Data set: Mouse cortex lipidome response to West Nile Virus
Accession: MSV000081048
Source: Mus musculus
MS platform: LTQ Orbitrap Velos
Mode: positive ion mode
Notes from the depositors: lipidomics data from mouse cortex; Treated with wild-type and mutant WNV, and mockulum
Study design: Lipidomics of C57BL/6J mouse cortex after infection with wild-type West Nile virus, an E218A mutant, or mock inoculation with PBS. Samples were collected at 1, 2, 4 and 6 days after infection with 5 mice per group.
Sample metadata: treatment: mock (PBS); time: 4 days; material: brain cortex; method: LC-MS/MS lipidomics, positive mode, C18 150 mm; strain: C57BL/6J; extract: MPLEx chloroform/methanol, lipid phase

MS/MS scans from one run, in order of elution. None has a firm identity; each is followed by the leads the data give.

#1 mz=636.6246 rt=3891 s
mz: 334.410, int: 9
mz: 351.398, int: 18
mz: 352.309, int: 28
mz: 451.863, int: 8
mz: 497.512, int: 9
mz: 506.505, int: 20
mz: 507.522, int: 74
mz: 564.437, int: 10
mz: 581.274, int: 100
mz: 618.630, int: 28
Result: Best ion formula, uncertain: C41H82NO3+. A better scan would help confirm this. Some main peaks are unassigned, so the spectrum may be mixed.

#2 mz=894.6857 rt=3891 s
mz: 95.085, int: 7 C7H11+
mz: 97.101, int: 4
mz: 109.101, int: 5 C8H13+
mz: 135.116, int: 3
mz: 146.981, int: 100 C2H5NaO4P+
mz: 184.073, int: 5
mz: 265.252, int: 3
mz: 467.252, int: 5 C23H41NaO6P+
mz: 689.642, int: 16
mz: 711.623, int: 11 C45H84NaO4+
Result: A weak lead: PC 42:1, C50H98NO8P, [M+Na]+. This ion alone may not settle the call.

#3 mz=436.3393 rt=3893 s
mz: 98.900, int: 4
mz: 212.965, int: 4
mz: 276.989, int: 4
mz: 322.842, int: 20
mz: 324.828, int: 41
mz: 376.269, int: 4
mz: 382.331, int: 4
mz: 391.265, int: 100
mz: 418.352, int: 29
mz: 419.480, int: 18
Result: Best ion formula, uncertain: C26H46NO4+. Some main peaks are unassigned, so the spectrum may be mixed.

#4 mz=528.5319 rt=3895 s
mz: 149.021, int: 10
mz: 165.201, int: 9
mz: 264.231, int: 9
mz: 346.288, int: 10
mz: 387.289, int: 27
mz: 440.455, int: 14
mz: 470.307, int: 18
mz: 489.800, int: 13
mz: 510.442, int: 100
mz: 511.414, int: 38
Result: Best ion formula, uncertain: C33H70NO3+. A better scan would help confirm this.

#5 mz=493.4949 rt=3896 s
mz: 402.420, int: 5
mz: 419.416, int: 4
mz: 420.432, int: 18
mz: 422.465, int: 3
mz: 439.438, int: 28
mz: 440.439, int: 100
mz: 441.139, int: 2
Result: Best ion formula, uncertain: C33H65O2+. This ion alone may not settle the call.

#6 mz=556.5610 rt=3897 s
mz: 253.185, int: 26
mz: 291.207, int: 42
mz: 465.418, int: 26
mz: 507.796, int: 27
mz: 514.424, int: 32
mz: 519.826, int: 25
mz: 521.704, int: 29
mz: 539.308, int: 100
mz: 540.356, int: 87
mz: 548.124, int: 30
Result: Best ion formula, uncertain: C35H74NO3+. A better scan would help confirm this. Some main peaks are unassigned, so the spectrum may be mixed.

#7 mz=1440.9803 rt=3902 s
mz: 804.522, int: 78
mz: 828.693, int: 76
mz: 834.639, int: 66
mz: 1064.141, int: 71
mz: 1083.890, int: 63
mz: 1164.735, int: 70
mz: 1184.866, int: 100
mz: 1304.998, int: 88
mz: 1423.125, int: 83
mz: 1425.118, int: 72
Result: Best ion formula, uncertain: C79H144NO17P2+. Some main peaks are unassigned, so the spectrum may be mixed.

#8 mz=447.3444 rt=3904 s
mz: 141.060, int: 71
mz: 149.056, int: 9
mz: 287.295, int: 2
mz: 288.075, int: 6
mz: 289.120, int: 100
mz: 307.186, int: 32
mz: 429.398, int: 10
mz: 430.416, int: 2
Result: Best ion formula, uncertain: C28H47O4+. A better scan would help confirm this. Some main peaks are unassigned, so the spectrum may be mixed.

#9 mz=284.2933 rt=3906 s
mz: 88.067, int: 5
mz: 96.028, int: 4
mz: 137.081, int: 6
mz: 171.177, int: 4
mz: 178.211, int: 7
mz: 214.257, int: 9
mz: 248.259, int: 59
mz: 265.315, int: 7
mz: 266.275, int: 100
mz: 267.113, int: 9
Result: Best ion formula, uncertain: C18H38NO+.

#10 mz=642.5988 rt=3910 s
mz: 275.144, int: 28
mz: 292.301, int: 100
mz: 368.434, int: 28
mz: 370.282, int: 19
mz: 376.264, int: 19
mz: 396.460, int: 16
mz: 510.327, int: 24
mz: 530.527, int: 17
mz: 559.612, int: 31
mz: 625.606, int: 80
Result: Best ion formula, uncertain: C39H80NO5+.

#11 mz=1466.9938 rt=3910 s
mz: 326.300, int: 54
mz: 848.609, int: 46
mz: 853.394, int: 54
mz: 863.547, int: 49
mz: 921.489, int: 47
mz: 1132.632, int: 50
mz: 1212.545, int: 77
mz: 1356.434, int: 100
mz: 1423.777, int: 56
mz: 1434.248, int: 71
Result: Best ion formula, uncertain: C81H144NO17P2+. What was isolated is the M+2 isotope of that ion.

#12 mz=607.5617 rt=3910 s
mz: 95.085, int: 100 C7H11+
mz: 96.089, int: 20
mz: 97.101, int: 49 C7H13+
mz: 109.101, int: 70 C8H13+
mz: 110.104, int: 16
mz: 111.117, int: 25 C8H15+
mz: 123.116, int: 38 C9H15+
mz: 137.132, int: 17 C10H17+
mz: 267.267, int: 15 C18H35O+
mz: 268.271, int: 12
Result: Ion formula C39H75O4+; adduct and structure open. Likely class: Glycerolipids.

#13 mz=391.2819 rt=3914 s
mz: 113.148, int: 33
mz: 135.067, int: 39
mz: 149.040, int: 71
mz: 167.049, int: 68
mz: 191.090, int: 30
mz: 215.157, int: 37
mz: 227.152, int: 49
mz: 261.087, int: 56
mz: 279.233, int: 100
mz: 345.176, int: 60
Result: Best ion formula, uncertain: C24H39O4+. A better scan would help confirm this.

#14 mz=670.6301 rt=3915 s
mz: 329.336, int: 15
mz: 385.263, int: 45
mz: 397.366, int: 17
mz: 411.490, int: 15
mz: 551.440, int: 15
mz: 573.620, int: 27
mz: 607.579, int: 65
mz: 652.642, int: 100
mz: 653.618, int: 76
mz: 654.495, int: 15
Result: Best ion formula, uncertain: C41H84NO5+. Some main peaks are unassigned, so the spectrum may be mixed.

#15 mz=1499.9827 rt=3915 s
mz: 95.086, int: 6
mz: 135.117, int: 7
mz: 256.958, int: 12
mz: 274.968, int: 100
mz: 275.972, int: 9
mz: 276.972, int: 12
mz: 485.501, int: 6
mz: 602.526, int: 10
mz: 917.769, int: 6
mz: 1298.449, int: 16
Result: By mass alone: 95.086 C7H11+.

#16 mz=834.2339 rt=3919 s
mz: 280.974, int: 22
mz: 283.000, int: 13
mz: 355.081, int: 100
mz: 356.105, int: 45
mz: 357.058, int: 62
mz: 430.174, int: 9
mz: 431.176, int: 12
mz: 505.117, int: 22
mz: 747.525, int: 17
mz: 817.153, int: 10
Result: Likely siloxane background ion. A better scan would help confirm this.

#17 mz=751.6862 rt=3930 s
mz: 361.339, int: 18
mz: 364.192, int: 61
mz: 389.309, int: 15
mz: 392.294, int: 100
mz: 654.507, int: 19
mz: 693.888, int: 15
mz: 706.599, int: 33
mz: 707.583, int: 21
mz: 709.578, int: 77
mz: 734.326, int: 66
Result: Best ion formula, uncertain: C46H91N2O5+. A better scan would help confirm this.

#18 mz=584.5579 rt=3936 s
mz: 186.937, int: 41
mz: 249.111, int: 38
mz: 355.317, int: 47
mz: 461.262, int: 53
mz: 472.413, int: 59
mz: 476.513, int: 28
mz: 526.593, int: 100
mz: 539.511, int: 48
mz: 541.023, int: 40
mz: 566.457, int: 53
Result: Ion formula C36H74NO4+; adduct and structure open. A better scan would help confirm this.

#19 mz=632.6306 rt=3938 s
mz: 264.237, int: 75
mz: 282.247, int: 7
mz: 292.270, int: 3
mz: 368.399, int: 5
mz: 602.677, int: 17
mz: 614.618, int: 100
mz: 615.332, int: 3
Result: Ion formula C42H82NO2+; adduct and structure open. A better scan would help confirm this.

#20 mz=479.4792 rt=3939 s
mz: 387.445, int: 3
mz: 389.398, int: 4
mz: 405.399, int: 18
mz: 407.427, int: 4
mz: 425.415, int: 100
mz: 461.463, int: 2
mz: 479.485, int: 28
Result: Best ion formula, uncertain: C32H63O2+. A better scan would help confirm this. Some main peaks are unassigned, so the spectrum may be mixed.

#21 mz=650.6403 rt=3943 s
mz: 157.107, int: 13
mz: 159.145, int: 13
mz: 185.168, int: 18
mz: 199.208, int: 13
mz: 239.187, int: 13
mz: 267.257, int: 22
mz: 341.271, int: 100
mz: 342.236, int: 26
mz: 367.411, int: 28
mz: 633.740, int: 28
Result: Best ion formula, uncertain: C42H84NO3+. A better scan would help confirm this.

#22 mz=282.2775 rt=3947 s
mz: 95.085, int: 11 C7H11+
mz: 97.101, int: 16 C7H13+
mz: 111.117, int: 12 C8H15+
mz: 114.091, int: 12 C6H12NO+
mz: 128.107, int: 10 C7H14NO+
mz: 135.116, int: 14 C10H15+
mz: 149.132, int: 12 C11H17+
mz: 247.241, int: 37 C18H31+ (H2O + NH3 lost)
mz: 265.252, int: 33 C18H33O+ (NH3 lost)
mz: 282.278, int: 100 precursor
Result: A weak lead: FA 18:1 amide, C18H35NO, [M+H]+.

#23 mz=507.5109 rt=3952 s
mz: 95.085, int: 16 C7H11+
mz: 97.101, int: 14 C7H13+
mz: 109.101, int: 13 C8H13+
mz: 111.117, int: 8 C8H15+
mz: 123.116, int: 8 C9H15+
mz: 135.116, int: 5 C10H15+
mz: 137.132, int: 4 C10H17+
mz: 139.111, int: 4 C9H15O+
mz: 453.465, int: 48 C30H61O2+ (C4H6 lost)
mz: 507.512, int: 100 precursor
Result: Best ion formula, uncertain: C34H67O2+.

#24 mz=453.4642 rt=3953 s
mz: 95.085, int: 51 C7H11+
mz: 97.101, int: 64 C7H13+
mz: 103.075, int: 86 C5H11O2+
mz: 121.101, int: 43 C9H13+
mz: 125.096, int: 39 C8H13O+
mz: 135.116, int: 54 C10H15+
mz: 139.111, int: 51 C9H15O+
mz: 149.132, int: 48 C11H17+
mz: 153.127, int: 39 C10H17O+
mz: 453.466, int: 100 precursor
Result: [M+H]+ of C30H60O2; a weak lead is methyl nonacosanoate, CCCCCCCCCCCCCCCCCCCCCCCCCCCCC(=O)OC or something close to it. Likely class: Fatty Acyls.
Possible structures for C30H60O2 [M+H]+ (probability): methyl nonacosanoate, CCCCCCCCCCCCCCCCCCCCCCCCCCCCC(=O)OC (0.37); ethyl octacosanoate, CCCCCCCCCCCCCCCCCCCCCCCCCCCC(=O)OCC (0.06); Octyl docosanoate, CCCCCCCCCCCCCCCCCCCCCC(=O)OCCCCCCCC (0.04); something else (0.53)

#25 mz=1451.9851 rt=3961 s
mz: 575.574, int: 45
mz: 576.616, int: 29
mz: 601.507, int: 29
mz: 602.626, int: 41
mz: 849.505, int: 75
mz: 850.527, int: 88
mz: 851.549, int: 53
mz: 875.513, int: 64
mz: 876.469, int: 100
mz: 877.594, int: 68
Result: Best ion formula, uncertain: C81H145O17P2+. This ion alone may not settle the call. Some main peaks are unassigned, so the spectrum may be mixed.

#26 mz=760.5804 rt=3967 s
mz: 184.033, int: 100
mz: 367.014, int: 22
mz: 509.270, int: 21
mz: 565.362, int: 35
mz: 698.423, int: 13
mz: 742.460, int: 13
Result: Best ion formula, uncertain: C42H83NO8P+. A better scan would help confirm this.

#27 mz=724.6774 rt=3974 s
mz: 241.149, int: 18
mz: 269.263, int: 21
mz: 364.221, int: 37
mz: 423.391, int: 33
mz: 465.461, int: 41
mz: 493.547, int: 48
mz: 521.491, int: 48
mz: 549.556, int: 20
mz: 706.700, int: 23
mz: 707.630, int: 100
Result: Best ion formula, uncertain: C45H90NO5+.

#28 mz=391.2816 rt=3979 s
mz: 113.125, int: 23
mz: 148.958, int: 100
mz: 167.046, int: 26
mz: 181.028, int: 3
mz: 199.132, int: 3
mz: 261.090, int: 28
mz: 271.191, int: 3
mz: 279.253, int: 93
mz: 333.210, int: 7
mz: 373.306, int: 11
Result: Best ion formula, uncertain: C24H39O4+. A better scan would help confirm this. Some main peaks are unassigned, so the spectrum may be mixed.

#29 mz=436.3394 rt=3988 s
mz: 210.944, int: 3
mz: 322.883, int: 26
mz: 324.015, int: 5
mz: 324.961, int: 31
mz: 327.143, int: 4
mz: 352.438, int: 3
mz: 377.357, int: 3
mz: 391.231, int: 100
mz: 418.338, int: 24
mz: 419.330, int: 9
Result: Best ion formula, uncertain: C26H46NO4+. Some main peaks are unassigned, so the spectrum may be mixed.

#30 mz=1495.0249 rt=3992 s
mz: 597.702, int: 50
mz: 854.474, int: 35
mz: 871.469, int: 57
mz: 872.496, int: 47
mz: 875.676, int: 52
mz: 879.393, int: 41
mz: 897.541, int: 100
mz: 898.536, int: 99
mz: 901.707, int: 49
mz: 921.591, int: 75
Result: Best ion formula, uncertain: C81H151NNaO17P2+. This ion alone may not settle the call. Some main peaks are unassigned, so the spectrum may be mixed.
